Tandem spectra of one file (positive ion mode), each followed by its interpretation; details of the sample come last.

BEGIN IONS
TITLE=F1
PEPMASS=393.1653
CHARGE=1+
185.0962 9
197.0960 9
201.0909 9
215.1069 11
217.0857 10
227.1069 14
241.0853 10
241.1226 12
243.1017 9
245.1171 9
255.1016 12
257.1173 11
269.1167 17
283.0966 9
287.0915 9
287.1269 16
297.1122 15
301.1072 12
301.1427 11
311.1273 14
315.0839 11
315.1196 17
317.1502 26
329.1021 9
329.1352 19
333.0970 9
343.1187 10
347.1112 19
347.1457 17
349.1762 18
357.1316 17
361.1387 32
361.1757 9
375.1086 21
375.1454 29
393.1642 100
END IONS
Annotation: Precursor loses CH4O to 361.1387, CO2 to 349.1762, C6H6 to 315.1196. Formula: undetermined. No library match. Retention 721 s.

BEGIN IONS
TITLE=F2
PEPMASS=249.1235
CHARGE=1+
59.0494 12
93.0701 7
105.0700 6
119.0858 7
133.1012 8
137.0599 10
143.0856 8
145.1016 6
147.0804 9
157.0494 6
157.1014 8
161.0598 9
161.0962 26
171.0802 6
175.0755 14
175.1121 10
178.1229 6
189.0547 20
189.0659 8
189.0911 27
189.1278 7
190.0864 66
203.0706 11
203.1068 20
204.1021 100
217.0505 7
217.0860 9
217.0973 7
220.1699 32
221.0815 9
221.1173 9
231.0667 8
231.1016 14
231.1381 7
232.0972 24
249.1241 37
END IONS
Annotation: Best ion formula, uncertain: C13H17N2O3+. This scan alone may not settle the call. Estimated probability 0.84. Retention 759 s.
Assigned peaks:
- 249.1241 = C13H17N2O3+ (precursor)
- 232.0972 = C13H14NO3+
- 217.0973 = C12H13N2O2+
- 204.1021 = C12H14NO2+
- 203.0706 = C12H11O3+
- 190.0864 = C11H12NO2+
- 189.0911 = C12H13O2+
- 189.0659 = C10H9N2O2+
- 189.0547 = C11H9O3+
- 178.1229 = C11H16NO+
- 175.1121 = C12H15O+
- 175.0755 = C11H11O2+
- 171.0802 = C12H11O+
- 161.0962 = C11H13O+
- 161.0598 = C10H9O2+
- 157.1014 = C12H13+
- 147.0804 = C10H11O+
- 145.1016 = C11H13+
- 143.0856 = C11H11+
- 137.0599 = C8H9O2+
- 133.1012 = C10H13+
- 119.0858 = C9H11+
- 105.0700 = C8H9+
- 93.0701 = C7H9+
- 59.0494 = C3H7O+

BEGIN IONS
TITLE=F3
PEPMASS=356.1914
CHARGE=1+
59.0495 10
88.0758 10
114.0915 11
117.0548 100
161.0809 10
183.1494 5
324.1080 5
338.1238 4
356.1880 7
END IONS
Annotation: Tentatively COC(=O)COCCOCCOCCOCCOCC(=O)OC or a related isomer (C14H26O9, [M+NH4]+). Class: Carboxylic acids and derivatives. Estimated probability 0.50. Retention 743 s.
Assigned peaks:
- 356.1880 = C14H30NO9+ (precursor)
- 161.0809 = C7H13O4+
- 117.0548 = C5H9O3+
- 59.0495 = C3H7O+
Candidates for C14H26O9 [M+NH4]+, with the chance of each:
- COC(=O)COCCOCCOCCOCCOCC(=O)OC (7%)
- O=C(O)CCOCCOCCOCCOCCOCCC(=O)O (5%)
- other (88%)

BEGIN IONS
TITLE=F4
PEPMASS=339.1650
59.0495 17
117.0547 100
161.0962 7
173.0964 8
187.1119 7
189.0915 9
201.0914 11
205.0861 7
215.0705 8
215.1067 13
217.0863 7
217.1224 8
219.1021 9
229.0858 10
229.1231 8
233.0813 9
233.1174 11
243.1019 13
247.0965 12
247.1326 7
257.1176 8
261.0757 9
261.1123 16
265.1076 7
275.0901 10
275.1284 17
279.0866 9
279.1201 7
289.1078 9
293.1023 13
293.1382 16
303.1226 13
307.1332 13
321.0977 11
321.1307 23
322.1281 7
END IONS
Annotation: Composition C14H27O9+; not identified further. This ion alone may not settle the call. Much of the strong signal is not assigned to this ion. Retention 743 s.

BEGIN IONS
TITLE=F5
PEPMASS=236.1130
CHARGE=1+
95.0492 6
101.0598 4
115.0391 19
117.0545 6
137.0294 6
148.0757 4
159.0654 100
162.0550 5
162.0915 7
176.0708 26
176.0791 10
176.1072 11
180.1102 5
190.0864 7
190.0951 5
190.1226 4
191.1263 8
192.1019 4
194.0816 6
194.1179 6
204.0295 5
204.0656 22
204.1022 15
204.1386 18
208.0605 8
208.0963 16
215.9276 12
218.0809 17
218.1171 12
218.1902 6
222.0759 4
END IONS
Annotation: Best ion formula, uncertain: C9H18NO6+. Retention 760 s.

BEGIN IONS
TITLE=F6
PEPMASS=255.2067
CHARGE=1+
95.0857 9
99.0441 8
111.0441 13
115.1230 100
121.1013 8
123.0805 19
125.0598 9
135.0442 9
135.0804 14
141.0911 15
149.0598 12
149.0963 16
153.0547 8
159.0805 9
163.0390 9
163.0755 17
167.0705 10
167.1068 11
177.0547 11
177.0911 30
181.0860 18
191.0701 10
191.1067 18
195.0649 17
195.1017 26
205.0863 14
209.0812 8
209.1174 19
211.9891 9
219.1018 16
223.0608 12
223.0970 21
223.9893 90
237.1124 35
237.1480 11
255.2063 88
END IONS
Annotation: Fragments with one fitting formula: 167.1068 C10H15O2+, 141.0911 C8H13O2+, 125.0598 C7H9O2+, 123.0805 C8H11O+, 121.1013 C9H13+, 115.1230 C6H15N2+, 111.0441 C6H7O2+, 99.0441 C5H7O2+, 95.0857 C7H11+. Formula: undetermined. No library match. Retention 721 s.

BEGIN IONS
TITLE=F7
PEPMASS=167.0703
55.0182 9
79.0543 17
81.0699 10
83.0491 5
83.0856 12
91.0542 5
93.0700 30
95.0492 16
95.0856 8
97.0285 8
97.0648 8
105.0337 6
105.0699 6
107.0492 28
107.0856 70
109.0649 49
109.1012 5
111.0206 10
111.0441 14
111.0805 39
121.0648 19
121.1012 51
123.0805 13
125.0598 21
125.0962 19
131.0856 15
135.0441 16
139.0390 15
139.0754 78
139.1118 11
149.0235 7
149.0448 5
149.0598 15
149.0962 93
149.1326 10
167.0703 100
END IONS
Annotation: Likely formula C9H10O3 ([M+H]+, ion C9H11O3+). Estimated probability 0.77. Retention 733 s.
Assigned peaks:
- 167.0703 = C9H11O3+ (precursor)
- 149.0598 = C9H9O2+
- 139.0754 = C8H11O2+
- 139.0390 = C7H7O3+
- 135.0441 = C8H7O2+
- 125.0598 = C7H9O2+
- 123.0805 = C8H11O+
- 121.0648 = C8H9O+
- 111.0805 = C7H11O+
- 111.0441 = C6H7O2+
- 109.0649 = C7H9O+
- 107.0492 = C7H7O+
- 105.0699 = C8H9+
- 105.0337 = C7H5O+
- 97.0648 = C6H9O+
- 97.0285 = C5H5O2+
- 95.0856 = C7H11+
- 95.0492 = C6H7O+
- 93.0700 = C7H9+
- 91.0542 = C7H7+
- 83.0856 = C6H11+
- 83.0491 = C5H7O+
- 81.0699 = C6H9+
- 79.0543 = C6H7+
- 55.0182 = C3H3O+
Candidates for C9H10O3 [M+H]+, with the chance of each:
- 3-phenyllactic acid, O=C(O)C(O)Cc1ccccc1 (5%)
- COC(C(=O)O)c1ccccc1 (5%)
- other (90%)

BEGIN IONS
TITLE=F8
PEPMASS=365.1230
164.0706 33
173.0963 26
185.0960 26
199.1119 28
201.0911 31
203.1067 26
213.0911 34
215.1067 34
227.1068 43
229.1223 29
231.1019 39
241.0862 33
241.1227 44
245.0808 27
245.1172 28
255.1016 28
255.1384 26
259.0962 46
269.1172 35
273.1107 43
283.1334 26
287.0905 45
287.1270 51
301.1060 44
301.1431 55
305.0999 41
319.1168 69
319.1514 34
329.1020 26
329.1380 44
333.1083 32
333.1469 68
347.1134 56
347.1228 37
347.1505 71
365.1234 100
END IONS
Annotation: Likely formula C18H20O8 ([M+H]+, ion C18H21O8+). Estimated probability 0.82. Retention 738 s.
Assigned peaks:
- 365.1234 = C18H21O8+ (precursor)
- 347.1134 = C18H19O7+
- 329.1020 = C18H17O6+
- 269.1172 = C17H17O3+
- 259.0962 = C15H15O4+
- 255.1016 = C16H15O3+
- 245.1172 = C15H17O3+
- 245.0808 = C14H13O4+
- 241.1227 = C16H17O2+
- 241.0862 = C15H13O3+
- 231.1019 = C14H15O3+
- 229.1223 = C15H17O2+
- 227.1068 = C15H15O2+
- 215.1067 = C14H15O2+
- 213.0911 = C14H13O2+
- 203.1067 = C13H15O2+
- 201.0911 = C13H13O2+
- 199.1119 = C14H15O+
- 185.0960 = C13H13O+
- 173.0963 = C12H13O+

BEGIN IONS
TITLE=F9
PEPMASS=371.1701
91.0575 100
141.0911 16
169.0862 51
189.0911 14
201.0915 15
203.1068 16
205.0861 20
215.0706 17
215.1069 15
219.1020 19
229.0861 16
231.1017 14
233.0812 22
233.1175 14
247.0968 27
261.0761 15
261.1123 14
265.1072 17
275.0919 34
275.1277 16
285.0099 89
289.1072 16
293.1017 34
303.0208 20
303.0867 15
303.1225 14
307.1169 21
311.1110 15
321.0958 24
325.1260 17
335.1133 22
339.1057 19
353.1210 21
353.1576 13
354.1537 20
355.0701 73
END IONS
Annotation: Reads as siloxane background ion. Estimated probability 0.95. Retention 741 s.

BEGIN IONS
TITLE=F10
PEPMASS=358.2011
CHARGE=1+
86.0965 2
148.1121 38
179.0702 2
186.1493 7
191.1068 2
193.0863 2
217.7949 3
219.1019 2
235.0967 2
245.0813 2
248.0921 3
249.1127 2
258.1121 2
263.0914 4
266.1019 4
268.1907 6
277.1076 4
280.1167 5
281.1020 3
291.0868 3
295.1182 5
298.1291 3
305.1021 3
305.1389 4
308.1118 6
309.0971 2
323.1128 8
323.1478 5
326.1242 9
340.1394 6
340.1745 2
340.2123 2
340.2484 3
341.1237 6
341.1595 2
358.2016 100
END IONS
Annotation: Fragments with one fitting formula: 148.1121 C10H14N+, 86.0965 C5H12N+. Formula: undetermined. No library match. Retention 724 s.

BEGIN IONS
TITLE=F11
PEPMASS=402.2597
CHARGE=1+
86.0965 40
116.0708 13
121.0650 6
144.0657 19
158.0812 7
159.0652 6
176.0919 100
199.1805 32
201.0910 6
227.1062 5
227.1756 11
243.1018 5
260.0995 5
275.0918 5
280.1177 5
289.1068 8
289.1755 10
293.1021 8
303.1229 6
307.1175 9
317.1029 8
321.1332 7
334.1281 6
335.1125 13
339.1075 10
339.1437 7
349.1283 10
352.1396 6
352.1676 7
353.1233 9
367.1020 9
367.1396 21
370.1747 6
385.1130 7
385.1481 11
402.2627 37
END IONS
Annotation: Precursor loses C8H13NO5 to 199.1805. Fragments with one fitting formula: 159.0652 C7H11O4+, 158.0812 C7H12NO3+, 144.0657 C6H10NO3+, 121.0650 C8H9O+, 116.0708 C5H10NO2+, 86.0965 C5H12N+. Tentative formulas, best first: C19H36N3O6+ (47% of fragment height). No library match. Retention 721 s.

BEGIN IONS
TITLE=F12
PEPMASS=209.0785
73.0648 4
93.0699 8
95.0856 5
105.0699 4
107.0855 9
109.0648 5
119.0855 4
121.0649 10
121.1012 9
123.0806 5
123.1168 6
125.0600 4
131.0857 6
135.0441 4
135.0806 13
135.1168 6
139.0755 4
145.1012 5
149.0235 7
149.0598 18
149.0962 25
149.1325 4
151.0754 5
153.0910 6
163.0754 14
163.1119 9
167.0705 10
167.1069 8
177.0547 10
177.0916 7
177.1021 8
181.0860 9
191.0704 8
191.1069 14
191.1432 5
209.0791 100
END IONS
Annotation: Best ion formula, uncertain: C9H14NaO4+. Retention 722 s.

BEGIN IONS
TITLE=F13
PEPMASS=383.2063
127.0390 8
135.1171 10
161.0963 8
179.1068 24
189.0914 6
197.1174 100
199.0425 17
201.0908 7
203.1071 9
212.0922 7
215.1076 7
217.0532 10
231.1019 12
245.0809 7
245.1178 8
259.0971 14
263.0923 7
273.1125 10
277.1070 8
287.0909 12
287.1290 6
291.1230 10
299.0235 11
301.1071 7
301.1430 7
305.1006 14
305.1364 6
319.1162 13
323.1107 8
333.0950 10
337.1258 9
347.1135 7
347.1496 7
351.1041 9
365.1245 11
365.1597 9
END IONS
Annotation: Best ion formula, uncertain: C20H31O7+. The call may need more than this one scan. Estimated probability 0.63. Retention 751 s.
Assigned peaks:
- 301.1430 = C18H21O4+
- 203.1071 = C13H15O2+
- 201.0908 = C13H13O2+
- 197.1174 = C11H17O3+
- 189.0914 = C12H13O2+
- 179.1068 = C11H15O2+
- 161.0963 = C11H13O+
- 135.1171 = C10H15+
- 127.0390 = C6H7O3+

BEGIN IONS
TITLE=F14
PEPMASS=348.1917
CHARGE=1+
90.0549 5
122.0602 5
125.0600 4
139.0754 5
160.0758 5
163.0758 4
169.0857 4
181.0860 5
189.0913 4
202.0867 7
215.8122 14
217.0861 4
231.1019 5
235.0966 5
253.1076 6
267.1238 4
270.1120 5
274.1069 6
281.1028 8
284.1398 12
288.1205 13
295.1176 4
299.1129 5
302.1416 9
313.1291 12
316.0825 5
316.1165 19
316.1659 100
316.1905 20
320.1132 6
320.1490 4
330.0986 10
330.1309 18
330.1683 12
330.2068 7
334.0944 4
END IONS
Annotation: Reads as metal adduct ion. Estimated probability 0.57. Retention 727 s.

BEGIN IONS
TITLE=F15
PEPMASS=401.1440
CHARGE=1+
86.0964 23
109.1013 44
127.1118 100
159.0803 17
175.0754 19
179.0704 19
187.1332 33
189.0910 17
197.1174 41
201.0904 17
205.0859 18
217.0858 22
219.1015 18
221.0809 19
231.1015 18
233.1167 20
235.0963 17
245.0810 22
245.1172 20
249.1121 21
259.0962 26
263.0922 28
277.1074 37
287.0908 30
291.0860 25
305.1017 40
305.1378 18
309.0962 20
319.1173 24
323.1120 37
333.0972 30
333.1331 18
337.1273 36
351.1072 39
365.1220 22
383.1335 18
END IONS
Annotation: Precursor loses H2O to 383.1335, 2 H2O to 365.1220, CH2O2 + H2O to 337.1273, C6H12O6 to 221.0809. Fragments with one fitting formula: 159.0803 C11H11O+, 127.1118 C8H15O+, 109.1013 C8H13+, 86.0964 C5H12N+. Formula: undetermined. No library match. Retention 714 s.

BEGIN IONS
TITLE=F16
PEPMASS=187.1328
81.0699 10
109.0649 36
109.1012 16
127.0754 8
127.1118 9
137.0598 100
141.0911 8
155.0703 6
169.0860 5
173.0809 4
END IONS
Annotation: Likely formula C10H18O3 ([M+H]+, ion C10H19O3+). Much of the strong signal is not assigned to this ion. Retention 716 s.

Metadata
Source given for the study: environmental samples
Study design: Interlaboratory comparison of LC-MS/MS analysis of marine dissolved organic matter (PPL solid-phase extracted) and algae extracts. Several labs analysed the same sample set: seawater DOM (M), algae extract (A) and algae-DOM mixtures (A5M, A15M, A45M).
Material: algae extract 45% in marine DOM
Extract: PPL solid-phase extraction
Method: laboratory 24
Dataset: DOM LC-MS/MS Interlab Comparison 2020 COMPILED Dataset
